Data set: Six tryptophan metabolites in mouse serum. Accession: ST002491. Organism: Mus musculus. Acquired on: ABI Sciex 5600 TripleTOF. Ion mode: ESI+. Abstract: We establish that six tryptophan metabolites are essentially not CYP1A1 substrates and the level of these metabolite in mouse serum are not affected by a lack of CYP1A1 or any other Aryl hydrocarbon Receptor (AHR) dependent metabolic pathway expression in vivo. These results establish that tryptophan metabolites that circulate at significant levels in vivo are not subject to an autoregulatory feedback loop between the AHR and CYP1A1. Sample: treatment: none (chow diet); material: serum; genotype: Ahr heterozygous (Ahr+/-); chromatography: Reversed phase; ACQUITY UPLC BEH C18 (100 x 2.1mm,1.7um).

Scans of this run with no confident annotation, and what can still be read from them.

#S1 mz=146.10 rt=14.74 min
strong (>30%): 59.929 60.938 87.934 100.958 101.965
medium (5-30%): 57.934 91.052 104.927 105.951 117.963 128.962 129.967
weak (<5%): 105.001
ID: Reads as inorganic or metal-containing ion.

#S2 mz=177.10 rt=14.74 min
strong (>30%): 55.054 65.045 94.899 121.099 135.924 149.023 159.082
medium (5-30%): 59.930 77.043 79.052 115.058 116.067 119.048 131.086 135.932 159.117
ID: Fragments with one fitting formula: 55.054 C4H7+.

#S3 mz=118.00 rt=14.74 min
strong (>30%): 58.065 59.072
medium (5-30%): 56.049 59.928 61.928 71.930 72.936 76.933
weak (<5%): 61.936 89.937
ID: Unknown.

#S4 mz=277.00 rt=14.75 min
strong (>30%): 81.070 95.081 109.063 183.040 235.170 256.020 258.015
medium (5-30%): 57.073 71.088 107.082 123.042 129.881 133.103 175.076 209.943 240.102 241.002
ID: No annotation.

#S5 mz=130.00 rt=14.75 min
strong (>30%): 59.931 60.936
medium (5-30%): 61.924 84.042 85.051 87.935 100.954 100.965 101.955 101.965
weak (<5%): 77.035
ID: Reads as inorganic or metal-containing ion.

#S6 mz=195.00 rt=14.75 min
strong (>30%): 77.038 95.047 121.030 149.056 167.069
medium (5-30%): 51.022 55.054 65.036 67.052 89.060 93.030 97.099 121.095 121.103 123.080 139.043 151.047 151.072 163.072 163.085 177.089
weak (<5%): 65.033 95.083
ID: No annotation.

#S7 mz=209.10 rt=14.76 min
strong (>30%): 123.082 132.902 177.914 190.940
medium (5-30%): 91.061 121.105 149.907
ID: Reads as inorganic or metal-containing ion. This scan alone may not settle the call.

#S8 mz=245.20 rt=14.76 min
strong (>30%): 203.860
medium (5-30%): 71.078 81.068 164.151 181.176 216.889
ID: Reads as inorganic or metal-containing ion. This scan alone may not settle the call.

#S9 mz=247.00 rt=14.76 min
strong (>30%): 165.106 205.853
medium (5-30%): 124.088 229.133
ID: Reads as inorganic or metal-containing ion. This scan alone may not settle the call.

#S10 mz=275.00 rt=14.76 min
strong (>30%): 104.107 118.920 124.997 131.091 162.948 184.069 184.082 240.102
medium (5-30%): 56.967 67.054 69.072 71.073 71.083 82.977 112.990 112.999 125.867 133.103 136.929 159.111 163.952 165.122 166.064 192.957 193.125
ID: Fragments with one fitting formula: 67.054 C5H7+.

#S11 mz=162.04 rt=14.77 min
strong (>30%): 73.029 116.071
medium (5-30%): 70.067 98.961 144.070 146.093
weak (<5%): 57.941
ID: Fragments with one fitting formula: 73.029 C3H5O2+.

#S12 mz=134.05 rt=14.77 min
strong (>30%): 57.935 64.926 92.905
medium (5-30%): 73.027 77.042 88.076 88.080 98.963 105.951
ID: Reads as inorganic or metal-containing ion. This scan alone may not settle the call.

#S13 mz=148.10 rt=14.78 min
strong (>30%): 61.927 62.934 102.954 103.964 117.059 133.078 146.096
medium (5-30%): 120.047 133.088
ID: Reads as inorganic or metal-containing ion. This scan alone may not settle the call.

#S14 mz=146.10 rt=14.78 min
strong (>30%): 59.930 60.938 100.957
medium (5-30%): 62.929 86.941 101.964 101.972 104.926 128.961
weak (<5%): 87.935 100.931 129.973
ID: Reads as inorganic or metal-containing ion.

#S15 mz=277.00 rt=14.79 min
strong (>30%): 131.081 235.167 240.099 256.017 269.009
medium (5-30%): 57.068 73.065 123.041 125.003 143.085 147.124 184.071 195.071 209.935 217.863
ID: Fragments with one fitting formula: 73.065 C4H9O+.

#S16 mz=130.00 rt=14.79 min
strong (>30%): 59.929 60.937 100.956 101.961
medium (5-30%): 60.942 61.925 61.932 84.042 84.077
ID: Reads as inorganic or metal-containing ion.
